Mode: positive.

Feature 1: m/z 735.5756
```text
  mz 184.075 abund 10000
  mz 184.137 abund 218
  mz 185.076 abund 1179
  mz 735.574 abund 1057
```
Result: Candidate ion formulas, none certain: C39H79N2O10+, score 0.08. Retention time: 16.6 min.

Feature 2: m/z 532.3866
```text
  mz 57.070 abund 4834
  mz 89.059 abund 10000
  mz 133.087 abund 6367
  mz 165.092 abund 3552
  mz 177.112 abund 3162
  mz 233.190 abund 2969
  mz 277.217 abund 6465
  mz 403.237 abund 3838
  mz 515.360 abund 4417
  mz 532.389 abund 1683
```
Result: Likely CC(C)(C)CC(C)(C)c1ccc(OCCOCCOCCOCCOCCOCCOCCO)cc1 (C28H50O8, [M+NH4]+). Confidence 0.78. Retention time: 16.6 min.
Possible structures for C28H50O8 [M+NH4]+ (probability): CC(C)(C)CC(C)(C)c1ccc(OCCOCCOCCOCCOCCOCCOCCO)cc1 0.78; other 0.22
Fragment ions: m/z 532.389 precursor; m/z 515.360 C28H51O8+ (NH3 lost); m/z 277.217 C18H29O2+ from *CCOCCOc1ccc(C(C)(C)CC(C)(C)C)cc1; m/z 233.190 C16H25O+ from *CCOc1ccc(C(C)(C)CC(C)(C)C)cc1; m/z 165.092 C10H13O2+; m/z 57.070 C4H9+ from *C(C)(C)C

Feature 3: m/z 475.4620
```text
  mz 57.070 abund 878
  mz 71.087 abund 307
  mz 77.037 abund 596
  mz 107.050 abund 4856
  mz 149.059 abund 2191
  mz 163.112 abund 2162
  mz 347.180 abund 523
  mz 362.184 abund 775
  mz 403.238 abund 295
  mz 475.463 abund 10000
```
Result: The ion is C29H60N2NaO+. Another ion of the same compound would help confirm this. Retention time: 16.6 min.

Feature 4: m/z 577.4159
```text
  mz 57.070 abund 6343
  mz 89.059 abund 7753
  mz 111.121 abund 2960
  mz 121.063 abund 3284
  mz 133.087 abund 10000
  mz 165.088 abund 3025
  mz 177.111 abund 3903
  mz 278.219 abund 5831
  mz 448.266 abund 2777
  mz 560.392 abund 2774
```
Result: The ion is C30H58NO9+. The selected precursor is its M+1 isotope peak. Retention time: 16.7 min.

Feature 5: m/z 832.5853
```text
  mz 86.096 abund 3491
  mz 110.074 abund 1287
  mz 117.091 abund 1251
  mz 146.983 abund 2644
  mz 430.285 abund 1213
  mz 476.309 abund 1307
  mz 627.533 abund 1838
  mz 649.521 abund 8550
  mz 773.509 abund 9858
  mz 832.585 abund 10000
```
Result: Ion C46H84NNaO8P+, likely [M+Na]+ of C46H84NO8P; structure open. Confidence 0.74. Retention time: 16.7 min.
Fragment ions: m/z 832.585 precursor; m/z 773.509 C43H75NaO8P+ (C3H9N lost); m/z 476.309 C22H48NNaO6P+; m/z 146.983 C2H5NaO4P+; m/z 117.091 C6H13O2+; m/z 86.096 C5H12N+

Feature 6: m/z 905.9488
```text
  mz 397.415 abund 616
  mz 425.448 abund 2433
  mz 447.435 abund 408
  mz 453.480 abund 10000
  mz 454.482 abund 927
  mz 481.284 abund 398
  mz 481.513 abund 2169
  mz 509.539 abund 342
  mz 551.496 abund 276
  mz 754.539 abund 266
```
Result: Tentative composition C58H121N4O2+. Another ion of the same compound would help confirm this. Confidence 0.68. Retention time: 16.7 min.
Fragment ions: m/z 481.513 C31H65N2O+; m/z 453.480 C29H61N2O+; m/z 447.435 C29H55N2O+; m/z 425.448 C27H57N2O+; m/z 397.415 C25H53N2O+

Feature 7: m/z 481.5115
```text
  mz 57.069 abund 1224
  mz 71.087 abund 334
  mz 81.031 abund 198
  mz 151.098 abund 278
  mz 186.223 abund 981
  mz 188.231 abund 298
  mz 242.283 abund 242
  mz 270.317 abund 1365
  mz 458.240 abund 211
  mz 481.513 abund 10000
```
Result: Candidate ion formulas, none certain: C31H65N2O+, score 0.33. Retention time: 16.8 min.

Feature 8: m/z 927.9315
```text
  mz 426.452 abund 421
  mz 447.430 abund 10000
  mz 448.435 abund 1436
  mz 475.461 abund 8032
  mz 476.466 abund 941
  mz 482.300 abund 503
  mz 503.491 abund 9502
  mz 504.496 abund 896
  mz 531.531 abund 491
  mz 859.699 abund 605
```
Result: Tentative composition C58H120N4NaO2+. Another ion of the same compound would help confirm this. Confidence 0.62. Retention time: 16.9 min.
Fragment ions: m/z 531.531 C32H68N4Na+

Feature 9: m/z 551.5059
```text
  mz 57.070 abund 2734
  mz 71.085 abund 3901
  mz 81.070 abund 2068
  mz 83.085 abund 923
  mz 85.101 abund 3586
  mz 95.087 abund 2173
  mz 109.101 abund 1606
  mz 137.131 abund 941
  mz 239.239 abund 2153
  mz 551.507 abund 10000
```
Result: Tentative composition C35H67O4+. Retention time: 17.0 min.
Fragment ions: m/z 551.507 precursor; m/z 239.239 C16H31O+; m/z 109.101 C8H13+; m/z 95.087 C7H11+; m/z 85.101 C6H13+; m/z 83.085 C6H11+; m/z 81.070 C6H9+; m/z 71.085 C5H11+; m/z 57.070 C4H9+

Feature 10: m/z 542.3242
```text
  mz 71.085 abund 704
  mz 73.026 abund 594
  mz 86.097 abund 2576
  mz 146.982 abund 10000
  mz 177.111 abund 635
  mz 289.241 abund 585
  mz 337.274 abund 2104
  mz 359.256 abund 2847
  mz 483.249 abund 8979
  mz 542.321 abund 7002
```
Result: Ion C26H50NNaO7P+, likely [M+Na]+ of C26H50NO7P; structure open. Class: Glycerophospholipids. Confidence 0.92. Retention time: 17.1 min.
Fragment ions: m/z 542.321 precursor; m/z 483.249 C23H41NaO7P+ (C3H9N lost); m/z 146.982 C2H5NaO4P+; m/z 86.097 C5H12N+; m/z 71.085 C5H11+

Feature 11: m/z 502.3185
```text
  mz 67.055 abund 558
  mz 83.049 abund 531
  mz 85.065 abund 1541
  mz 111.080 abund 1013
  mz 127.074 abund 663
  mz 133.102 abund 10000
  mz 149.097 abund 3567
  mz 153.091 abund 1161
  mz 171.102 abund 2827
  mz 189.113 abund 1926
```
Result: Likely CCCc1ccc(C2OC(C(O)CO)C3OC(c4ccc(CCC)cc4)OC(CCC)C3O2)cc1 (C29H40O6, [M+NH4]+). Class: Benzene and substituted derivatives. Confidence 0.79. Retention time: 17.1 min.
Possible structures for C29H40O6 [M+NH4]+ (probability): CCCc1ccc(C2OC(C(O)CO)C3OC(c4ccc(CCC)cc4)OC(CCC)C3O2)cc1 0.79; other 0.21
Fragment ions: m/z 189.113 C9H17O4+; m/z 171.102 C9H15O3+; m/z 153.091 C9H13O2+; m/z 149.097 C10H13O+; m/z 133.102 C10H13+; m/z 111.080 C7H11O+; m/z 85.065 C5H9O+; m/z 83.049 C5H7O+; m/z 67.055 C5H7+

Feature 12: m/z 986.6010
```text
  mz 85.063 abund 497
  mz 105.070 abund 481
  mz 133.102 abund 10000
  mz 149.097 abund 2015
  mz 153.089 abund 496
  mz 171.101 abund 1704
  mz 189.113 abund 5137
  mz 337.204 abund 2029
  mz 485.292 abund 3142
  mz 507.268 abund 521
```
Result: Likely CCCc1ccc(C2OC(C(O)CO)C3OC(c4ccc(CCC)cc4)OC(CCC)C3O2)cc1 (C29H40O6, [2M+NH4]+). Another ion of the same compound would help confirm this. Confidence 0.75. Retention time: 17.1 min.
Fragment ions: m/z 507.268 C38H35O+; m/z 485.292 C29H41O6+; m/z 189.113 C9H17O4+; m/z 171.101 C9H15O3+; m/z 149.097 C10H13O+; m/z 133.102 C10H13+; m/z 105.070 C8H9+

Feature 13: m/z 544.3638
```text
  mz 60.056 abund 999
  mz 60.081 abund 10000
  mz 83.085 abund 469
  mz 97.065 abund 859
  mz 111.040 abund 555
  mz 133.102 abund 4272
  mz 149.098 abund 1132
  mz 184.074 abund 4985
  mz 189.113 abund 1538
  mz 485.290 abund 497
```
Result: No confident match or formula. Retention time: 17.1 min.

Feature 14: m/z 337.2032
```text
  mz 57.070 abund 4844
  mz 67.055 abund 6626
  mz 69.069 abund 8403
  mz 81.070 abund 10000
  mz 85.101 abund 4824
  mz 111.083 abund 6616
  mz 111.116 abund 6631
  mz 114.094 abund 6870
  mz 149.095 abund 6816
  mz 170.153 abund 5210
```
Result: Ion C19H29O5+, likely [M+H]+ of C19H28O5; structure open. A better scan would help confirm this. Confidence 0.77. Retention time: 17.2 min.
Fragment ions: m/z 111.116 C8H15+; m/z 85.101 C6H13+; m/z 81.070 C6H9+; m/z 69.069 C5H9+; m/z 67.055 C5H7+; m/z 57.070 C4H9+

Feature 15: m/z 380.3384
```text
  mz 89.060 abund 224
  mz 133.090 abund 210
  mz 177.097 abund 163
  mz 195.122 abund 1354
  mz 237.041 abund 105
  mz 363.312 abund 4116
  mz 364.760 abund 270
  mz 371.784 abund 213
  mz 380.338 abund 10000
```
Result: Tentatively 3,6,9,12-Tetraoxatetracosan-1-ol, CCCCCCCCCCCCOCCOCCOCCOCCO or a related isomer (C20H42O5, [M+NH4]+). Class: Organooxygen compounds. Confidence 0.70. Retention time: 17.3 min.
Possible structures for C20H42O5 [M+NH4]+ (probability): 3,6,9,12-Tetraoxatetracosan-1-ol, CCCCCCCCCCCCOCCOCCOCCOCCO 0.70; 2-[2-[2-[2-(9-methylundecoxy)ethoxy]ethoxy]ethoxy]ethanol, CCC(C)CCCCCCCCOCCOCCOCCOCCO 0.03; 2-[2-[2-[2-(10-methylundecoxy)ethoxy]ethoxy]ethoxy]ethanol, CC(C)CCCCCCCCCOCCOCCOCCOCCO 0.03; other 0.24
Fragment ions: m/z 380.338 precursor; m/z 363.312 C20H43O5+ (NH3 lost); m/z 195.122 C8H19O5+

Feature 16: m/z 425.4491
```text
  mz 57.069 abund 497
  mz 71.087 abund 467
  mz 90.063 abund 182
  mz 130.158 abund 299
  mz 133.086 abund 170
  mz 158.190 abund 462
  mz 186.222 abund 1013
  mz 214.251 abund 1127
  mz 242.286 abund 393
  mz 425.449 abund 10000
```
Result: The ion is C27H57N2O+. Class: Organic carbonic acids and derivatives. Confidence 1.00. Retention time: 17.3 min.
Fragment ions: m/z 425.449 precursor; m/z 242.286 C16H36N+; m/z 186.222 C12H28N+; m/z 158.190 C10H24N+; m/z 130.158 C8H20N+; m/z 57.069 C4H9+

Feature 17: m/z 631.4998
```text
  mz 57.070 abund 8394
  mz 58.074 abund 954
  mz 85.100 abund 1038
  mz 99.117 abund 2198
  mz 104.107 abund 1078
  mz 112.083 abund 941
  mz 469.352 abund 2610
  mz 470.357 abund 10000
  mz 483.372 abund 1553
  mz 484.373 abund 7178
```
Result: Ion C35H68NO8+, likely [M+NH4]+ of C35H64O8; structure open. The selected precursor is its M+1 isotope peak. Confidence 0.89. Retention time: 17.5 min.

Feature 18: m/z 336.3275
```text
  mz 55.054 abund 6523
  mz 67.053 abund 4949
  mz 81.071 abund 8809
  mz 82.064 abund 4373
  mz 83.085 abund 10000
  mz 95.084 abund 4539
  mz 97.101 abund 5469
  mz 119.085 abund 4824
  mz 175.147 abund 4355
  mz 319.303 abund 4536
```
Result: Tentatively the lipid FA 22:2 amide (C22H41NO, [M+H]+). Retention time: 17.5 min.

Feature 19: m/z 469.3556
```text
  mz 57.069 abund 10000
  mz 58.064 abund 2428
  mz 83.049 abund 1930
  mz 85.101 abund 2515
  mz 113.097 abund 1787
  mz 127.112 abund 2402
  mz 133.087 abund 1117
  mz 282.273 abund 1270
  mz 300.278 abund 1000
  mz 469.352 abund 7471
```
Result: No annotation. Retention time: 17.5 min.

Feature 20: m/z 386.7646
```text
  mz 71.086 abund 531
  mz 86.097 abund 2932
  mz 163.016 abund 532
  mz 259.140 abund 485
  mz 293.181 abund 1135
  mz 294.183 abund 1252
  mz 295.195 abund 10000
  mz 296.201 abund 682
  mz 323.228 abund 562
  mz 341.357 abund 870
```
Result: Not annotated. Retention time: 17.6 min.

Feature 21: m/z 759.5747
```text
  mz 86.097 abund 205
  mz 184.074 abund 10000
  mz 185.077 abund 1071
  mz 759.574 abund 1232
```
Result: Likely the lipid PC 34:2 (C42H80NO8P, [M+H]+). The selected precursor is its M+1 isotope peak. Confidence 0.89. Retention time: 17.6 min.

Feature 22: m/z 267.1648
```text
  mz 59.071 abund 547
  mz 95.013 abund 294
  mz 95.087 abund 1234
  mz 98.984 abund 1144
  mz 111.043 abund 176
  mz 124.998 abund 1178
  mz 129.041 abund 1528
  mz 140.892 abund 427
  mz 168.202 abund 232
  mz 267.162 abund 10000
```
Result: No annotation. Retention time: 17.7 min.

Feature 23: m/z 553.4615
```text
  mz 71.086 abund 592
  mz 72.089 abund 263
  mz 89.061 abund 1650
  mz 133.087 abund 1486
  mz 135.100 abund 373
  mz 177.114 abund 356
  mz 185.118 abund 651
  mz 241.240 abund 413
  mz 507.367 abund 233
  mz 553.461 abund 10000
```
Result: The ion is C35H62NaO3+. Another ion of the same compound would help confirm this. Retention time: 17.7 min.

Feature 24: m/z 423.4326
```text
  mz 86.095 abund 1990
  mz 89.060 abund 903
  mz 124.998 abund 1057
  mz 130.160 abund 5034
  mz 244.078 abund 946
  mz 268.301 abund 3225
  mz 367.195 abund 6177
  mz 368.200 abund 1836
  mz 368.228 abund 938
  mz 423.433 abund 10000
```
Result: No annotation. Retention time: 17.8 min.

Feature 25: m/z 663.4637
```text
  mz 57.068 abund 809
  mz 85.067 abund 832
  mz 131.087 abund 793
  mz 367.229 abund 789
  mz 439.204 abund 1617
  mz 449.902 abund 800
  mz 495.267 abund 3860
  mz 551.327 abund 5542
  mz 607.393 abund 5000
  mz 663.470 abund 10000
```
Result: No annotation. Retention time: 17.9 min.

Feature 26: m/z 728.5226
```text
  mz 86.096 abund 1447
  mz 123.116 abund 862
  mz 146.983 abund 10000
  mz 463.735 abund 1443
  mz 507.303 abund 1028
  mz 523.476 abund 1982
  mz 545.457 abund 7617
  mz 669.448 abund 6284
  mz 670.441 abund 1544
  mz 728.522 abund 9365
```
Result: Ion C38H76NNaO8P+, likely [M+Na]+ of C38H76NO8P; structure open. Confidence 0.71. Retention time: 18.0 min.
Fragment ions: m/z 728.522 precursor; m/z 670.441 C34H66NNaO8P+ (C4H10 lost); m/z 669.448 C35H67NaO8P+ (C3H9N lost); m/z 507.303 C23H49NaO8P+; m/z 146.983 C2H5NaO4P+; m/z 123.116 C9H15+; m/z 86.096 C5H12N+

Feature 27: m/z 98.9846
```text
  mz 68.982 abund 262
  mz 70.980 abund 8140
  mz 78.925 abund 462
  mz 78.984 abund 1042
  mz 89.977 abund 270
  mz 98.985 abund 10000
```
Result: Reads as inorganic or metal-containing ion. Confidence 0.80. Retention time: 18.2 min.

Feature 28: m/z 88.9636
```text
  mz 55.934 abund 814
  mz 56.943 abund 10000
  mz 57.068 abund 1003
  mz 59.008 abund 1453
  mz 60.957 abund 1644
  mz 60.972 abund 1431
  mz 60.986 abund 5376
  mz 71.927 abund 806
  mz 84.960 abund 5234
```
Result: Reads as inorganic or metal-containing ion. Confidence 0.80. Retention time: 18.3 min.

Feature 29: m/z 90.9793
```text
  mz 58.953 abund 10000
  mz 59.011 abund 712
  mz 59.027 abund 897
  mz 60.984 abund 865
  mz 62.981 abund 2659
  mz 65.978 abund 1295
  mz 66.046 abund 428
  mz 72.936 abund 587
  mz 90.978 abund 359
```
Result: Reads as inorganic or metal-containing ion. Confidence 0.80. Retention time: 18.4 min.

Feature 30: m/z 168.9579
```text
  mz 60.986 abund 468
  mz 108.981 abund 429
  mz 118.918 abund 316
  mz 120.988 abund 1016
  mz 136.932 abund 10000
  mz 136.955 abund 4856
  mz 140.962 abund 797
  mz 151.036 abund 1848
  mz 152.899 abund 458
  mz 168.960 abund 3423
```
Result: Reads as inorganic or metal-containing ion. Confidence 0.80. Retention time: 18.4 min.

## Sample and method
Source: Mus musculus
Instrument: 6545 Q-TOF LC/MS
Material: bronchoalveolar lavage fluid
Extract: chloroform-methanol-water (1:3:1)
Latitude and longitude as deposited: 40.00 N, 83.02 W
Treatment: LPS, no vesicle treatment
Health: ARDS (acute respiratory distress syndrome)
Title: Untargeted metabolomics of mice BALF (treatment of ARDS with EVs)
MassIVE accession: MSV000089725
